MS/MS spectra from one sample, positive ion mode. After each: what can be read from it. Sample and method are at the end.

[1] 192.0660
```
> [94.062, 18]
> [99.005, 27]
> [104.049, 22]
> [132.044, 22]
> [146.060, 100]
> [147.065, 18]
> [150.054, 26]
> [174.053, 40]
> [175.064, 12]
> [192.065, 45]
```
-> Ion formula C10H10NO3+; adduct and structure open. This scan alone may not settle the call. Observed at 3.6 min.
Candidates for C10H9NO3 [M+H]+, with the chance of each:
  (2-oxo-2,3-dihydro-1H-indol-3-yl)acetic acid, O=C(O)CC1C(O)=Nc2ccccc21 0.14
  none of these 0.86
Peak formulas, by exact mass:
  104.049 = C7H6N+
  132.044 = C8H6NO+
  146.060 = C9H8NO+
  150.054 = C8H8NO2+
  175.064 = C10H9NO2+•
  192.065 = precursor

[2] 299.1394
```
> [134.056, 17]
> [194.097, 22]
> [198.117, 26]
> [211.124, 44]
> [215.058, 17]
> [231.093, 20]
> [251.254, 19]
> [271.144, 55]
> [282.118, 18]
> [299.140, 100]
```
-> C17H19N2O3+; most likely C17H18N2O3 as [M+H]+. No structure assigned. Observed at 3.4 min.

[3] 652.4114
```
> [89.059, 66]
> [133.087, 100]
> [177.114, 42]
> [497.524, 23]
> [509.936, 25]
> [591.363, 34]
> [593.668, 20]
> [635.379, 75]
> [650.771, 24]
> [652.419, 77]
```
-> Fragments with one fitting formula: 133.087 C6H13O3+, 89.059 C4H9O2+. Formula: undetermined. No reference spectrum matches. Observed at 3.4 min.

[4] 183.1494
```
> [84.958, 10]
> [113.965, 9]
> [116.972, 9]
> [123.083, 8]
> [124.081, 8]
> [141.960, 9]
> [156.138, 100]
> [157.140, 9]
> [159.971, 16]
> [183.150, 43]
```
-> Best ion formula, uncertain: C10H19N2O+. Observed at 3.7 min.
Peak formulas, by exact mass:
  156.138 = C9H18NO+
  183.150 = precursor

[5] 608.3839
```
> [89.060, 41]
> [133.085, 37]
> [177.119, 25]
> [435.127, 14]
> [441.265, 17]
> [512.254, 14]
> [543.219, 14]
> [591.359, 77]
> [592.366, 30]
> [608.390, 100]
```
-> Precursor loses NH3 to 591.359. Fragments with one fitting formula: 89.060 C4H9O2+. Formula: undetermined. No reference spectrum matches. Observed at 3.4 min.

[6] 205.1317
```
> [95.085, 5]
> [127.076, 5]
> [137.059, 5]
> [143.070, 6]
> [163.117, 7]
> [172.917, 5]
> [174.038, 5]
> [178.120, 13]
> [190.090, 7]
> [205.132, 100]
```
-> Ion formula C10H18N2NaO+; adduct and structure open. This scan alone may not settle the call. Observed at 3.7 min.

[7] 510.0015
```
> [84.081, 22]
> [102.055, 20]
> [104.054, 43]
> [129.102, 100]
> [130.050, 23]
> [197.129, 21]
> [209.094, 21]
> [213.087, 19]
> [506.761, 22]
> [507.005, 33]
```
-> Fragments with one fitting formula: 130.050 C5H8NO3+, 129.102 C6H13N2O+, 102.055 C4H8NO2+, 84.081 C5H10N+. Formula: undetermined. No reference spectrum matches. Observed at 3.4 min.

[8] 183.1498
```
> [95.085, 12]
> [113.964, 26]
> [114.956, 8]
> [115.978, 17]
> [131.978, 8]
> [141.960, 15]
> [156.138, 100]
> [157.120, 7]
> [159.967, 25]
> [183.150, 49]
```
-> C10H19N2O+; most likely C10H18N2O as [M+H]+. No structure assigned. This scan alone may not settle the call. Observed at 3.7 min.
Peak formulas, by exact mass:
  156.138 = C9H18NO+
  183.150 = precursor

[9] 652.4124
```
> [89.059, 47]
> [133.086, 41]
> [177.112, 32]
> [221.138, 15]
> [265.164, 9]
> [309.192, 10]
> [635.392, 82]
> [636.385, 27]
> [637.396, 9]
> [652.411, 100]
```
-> Ion formula C28H62NO15+; adduct and structure open. Likely class: Organooxygen compounds. Observed at 3.5 min.
Peak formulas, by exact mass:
  89.059 = C4H9O2+
  133.086 = C6H13O3+
  177.112 = C8H17O4+
  221.138 = C10H21O5+
  265.164 = C12H25O6+
  309.192 = C14H29O7+
  652.411 = precursor

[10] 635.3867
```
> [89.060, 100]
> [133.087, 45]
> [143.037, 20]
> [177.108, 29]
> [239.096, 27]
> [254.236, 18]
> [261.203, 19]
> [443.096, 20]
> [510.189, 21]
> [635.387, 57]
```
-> Best ion formula, uncertain: C28H59O15+. This scan alone may not settle the call. Much of the strong signal is not assigned to this ion. Observed at 3.5 min.

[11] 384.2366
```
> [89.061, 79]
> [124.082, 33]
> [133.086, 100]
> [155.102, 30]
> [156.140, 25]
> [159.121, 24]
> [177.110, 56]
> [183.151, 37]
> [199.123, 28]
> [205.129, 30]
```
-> Fragments with one fitting formula: 133.086 C6H13O3+. Formula: undetermined. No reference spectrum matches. Observed at 3.8 min.

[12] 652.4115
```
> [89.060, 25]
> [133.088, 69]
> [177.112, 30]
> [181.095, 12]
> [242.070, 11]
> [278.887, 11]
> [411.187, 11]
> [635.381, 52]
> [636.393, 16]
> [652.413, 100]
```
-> Ion formula C28H62NO15+; adduct and structure open. This scan alone may not settle the call. Observed at 3.5 min.

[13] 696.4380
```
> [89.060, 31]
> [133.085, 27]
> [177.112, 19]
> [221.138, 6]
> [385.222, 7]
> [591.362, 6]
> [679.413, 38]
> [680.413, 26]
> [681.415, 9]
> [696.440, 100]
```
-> [M+NH4]+ of C30H62O16: HO-PEG15-OH, OCCOCCOCCOCCOCCOCCOCCOCCOCCOCCOCCOCCOCCOCCOCCO. Observed at 3.6 min.

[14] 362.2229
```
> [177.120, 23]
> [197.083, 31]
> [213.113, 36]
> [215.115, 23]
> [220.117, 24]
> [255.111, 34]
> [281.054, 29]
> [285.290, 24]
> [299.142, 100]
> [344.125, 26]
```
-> Formula: undetermined. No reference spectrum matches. Observed at 3.8 min.

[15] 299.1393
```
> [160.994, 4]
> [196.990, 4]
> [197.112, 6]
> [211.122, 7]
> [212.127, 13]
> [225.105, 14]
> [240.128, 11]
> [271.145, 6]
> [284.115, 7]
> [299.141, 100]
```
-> Best ion formula, uncertain: C17H19N2O3+. Observed at 3.4 min.

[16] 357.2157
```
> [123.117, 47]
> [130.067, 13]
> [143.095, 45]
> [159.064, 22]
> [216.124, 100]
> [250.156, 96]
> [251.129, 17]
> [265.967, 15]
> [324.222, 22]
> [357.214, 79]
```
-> Fragments with one fitting formula: 123.117 C9H15+. Formula: undetermined. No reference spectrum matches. Observed at 3.5 min.

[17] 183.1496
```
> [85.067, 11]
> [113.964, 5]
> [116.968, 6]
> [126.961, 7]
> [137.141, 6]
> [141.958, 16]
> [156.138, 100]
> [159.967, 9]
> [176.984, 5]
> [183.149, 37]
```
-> C10H19N2O+; most likely C10H18N2O as [M+H]+. No structure assigned. This scan alone may not settle the call. Observed at 3.7 min.
Peak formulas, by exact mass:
  156.138 = C9H18NO+
  183.149 = precursor

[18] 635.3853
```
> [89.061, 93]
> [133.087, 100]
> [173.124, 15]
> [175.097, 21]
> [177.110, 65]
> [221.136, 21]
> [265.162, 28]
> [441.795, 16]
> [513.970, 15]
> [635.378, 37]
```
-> Formula: undetermined. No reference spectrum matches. Observed at 3.5 min.

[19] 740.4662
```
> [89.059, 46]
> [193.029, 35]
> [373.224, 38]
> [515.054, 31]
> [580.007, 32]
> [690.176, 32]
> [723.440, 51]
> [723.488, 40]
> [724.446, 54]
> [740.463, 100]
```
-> Best ion formula, uncertain: C32H70NO17+. This scan alone may not settle the call. Much of the strong signal is not assigned to this ion. Observed at 3.6 min.

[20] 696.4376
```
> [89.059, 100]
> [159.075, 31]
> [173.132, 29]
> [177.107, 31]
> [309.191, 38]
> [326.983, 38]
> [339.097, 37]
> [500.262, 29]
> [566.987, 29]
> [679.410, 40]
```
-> Best ion formula, uncertain: C30H66NO16+. This scan alone may not settle the call. Observed at 3.6 min.

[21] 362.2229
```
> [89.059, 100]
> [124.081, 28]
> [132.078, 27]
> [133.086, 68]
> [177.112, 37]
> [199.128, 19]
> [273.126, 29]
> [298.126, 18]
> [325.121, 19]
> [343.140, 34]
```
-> Fragments with one fitting formula: 133.086 C6H13O3+. Formula: undetermined. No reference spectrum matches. Observed at 3.7 min.

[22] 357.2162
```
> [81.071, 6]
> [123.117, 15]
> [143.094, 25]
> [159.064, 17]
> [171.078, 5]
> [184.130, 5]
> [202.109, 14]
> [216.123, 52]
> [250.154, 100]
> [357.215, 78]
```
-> Fragments with one fitting formula: 123.117 C9H15+, 81.071 C6H9+. Formula: undetermined. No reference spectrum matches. Observed at 3.5 min.

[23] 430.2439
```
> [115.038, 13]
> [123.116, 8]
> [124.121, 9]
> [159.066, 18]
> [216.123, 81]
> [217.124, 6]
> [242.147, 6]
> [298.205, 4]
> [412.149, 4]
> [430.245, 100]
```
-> Best ion formula, uncertain: C21H36NO8+. This scan alone may not settle the call. Observed at 3.4 min.
Peak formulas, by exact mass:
  115.038 = C5H7O3+
  123.116 = C9H15+
  159.066 = C7H11O4+
  216.123 = C10H18NO4+
  430.245 = precursor

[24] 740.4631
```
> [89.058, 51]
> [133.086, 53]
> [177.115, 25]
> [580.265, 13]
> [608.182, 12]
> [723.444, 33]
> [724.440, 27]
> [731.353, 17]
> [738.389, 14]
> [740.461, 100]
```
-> Best ion formula, uncertain: C32H70NO17+. Observed at 3.7 min.

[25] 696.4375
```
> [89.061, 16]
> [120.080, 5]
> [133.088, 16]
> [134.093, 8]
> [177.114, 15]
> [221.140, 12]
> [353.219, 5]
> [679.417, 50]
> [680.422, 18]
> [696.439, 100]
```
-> Best ion formula, uncertain: C30H66NO16+. Observed at 3.6 min.

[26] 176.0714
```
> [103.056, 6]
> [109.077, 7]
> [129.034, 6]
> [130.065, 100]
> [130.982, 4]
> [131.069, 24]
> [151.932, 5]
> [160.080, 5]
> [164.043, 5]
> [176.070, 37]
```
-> Tentatively Indole-3-acetic acid, O=C(O)Cc1c[nH]c2ccccc12 (C10H9NO2, [M+H]+). This scan alone may not settle the call. Observed at 3.4 min.
Candidates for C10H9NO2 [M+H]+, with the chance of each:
  Indole-3-acetic acid, O=C(O)Cc1c[nH]c2ccccc12 0.70
  none of these 0.30
Peak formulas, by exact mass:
  129.034 = C9H5O+
  130.065 = C9H8N+
  176.070 = precursor

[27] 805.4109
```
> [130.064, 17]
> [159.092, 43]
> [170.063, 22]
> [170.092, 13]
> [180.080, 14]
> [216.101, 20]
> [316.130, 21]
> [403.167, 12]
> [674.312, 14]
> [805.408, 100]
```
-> Fragments with one fitting formula: 159.092 C10H11N2+. Formula: undetermined. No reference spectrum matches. Observed at 3.8 min.

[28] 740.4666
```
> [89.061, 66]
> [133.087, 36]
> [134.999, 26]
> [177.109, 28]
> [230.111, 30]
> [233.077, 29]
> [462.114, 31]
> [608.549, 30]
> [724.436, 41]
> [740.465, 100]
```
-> Best ion formula, uncertain: C32H70NO17+. This scan alone may not settle the call. Much of the strong signal is not assigned to this ion. Observed at 3.7 min.

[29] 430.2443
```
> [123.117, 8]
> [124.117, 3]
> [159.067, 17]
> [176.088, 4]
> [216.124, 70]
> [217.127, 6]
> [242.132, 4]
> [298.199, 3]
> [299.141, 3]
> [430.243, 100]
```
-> Best ion formula, uncertain: C21H36NO8+. This scan alone may not settle the call. Observed at 3.4 min.
Peak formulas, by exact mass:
  123.117 = C9H15+
  216.124 = C10H18NO4+
  430.243 = precursor

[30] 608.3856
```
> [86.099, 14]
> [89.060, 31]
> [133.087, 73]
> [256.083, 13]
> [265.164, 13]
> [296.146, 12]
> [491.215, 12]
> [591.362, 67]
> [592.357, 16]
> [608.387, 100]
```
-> Best ion formula, uncertain: C26H58NO14+. Likely class: Organooxygen compounds. Observed at 3.4 min.
Peak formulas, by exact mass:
  89.060 = C4H9O2+
  133.087 = C6H13O3+
  256.083 = C11H14NO6+
  265.164 = C12H25O6+
  591.362 = C26H55O14+
  592.357 = C25H54NO14+
  608.387 = precursor

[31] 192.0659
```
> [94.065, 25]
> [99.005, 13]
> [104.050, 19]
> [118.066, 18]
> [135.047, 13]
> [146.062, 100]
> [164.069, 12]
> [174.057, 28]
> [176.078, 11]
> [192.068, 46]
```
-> C10H10NO3+; most likely C10H9NO3 as [M+H]+. No structure assigned. Observed at 3.6 min.

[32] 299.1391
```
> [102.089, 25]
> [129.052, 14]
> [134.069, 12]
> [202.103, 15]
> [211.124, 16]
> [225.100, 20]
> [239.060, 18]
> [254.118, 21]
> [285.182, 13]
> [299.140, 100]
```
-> Best ion formula, uncertain: C17H19N2O3+. This scan alone may not settle the call. Observed at 3.4 min.

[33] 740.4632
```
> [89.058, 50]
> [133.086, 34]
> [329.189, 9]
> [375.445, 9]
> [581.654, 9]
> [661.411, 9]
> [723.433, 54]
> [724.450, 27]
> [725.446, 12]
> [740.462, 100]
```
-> Best ion formula, uncertain: C32H70NO17+. This scan alone may not settle the call. Observed at 3.7 min.

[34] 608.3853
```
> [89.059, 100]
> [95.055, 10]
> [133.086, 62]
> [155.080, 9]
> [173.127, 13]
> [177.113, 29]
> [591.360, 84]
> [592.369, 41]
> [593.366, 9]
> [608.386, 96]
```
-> [M+NH4]+ of C26H54O14, probably HO-PEG13-OH, OCCOCCOCCOCCOCCOCCOCCOCCOCCOCCOCCOCCOCCO. Likely class: Organooxygen compounds. Observed at 3.4 min.
Candidates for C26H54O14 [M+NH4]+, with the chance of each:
  HO-PEG13-OH, OCCOCCOCCOCCOCCOCCOCCOCCOCCOCCOCCOCCOCCO 0.85
  none of these 0.15
Peak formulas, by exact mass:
  89.059 = C4H9O2+
  133.086 = C6H13O3+
  177.113 = C8H17O4+
  591.360 = C26H55O14+
  608.386 = precursor

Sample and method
Organism or sample type: Homo sapiens
MS platform: maXis 4G
Preparation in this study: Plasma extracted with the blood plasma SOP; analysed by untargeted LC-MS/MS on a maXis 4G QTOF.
Material: blood plasma
Clinical group: healthy
Dataset: Nobel twin study blood plasma
Repository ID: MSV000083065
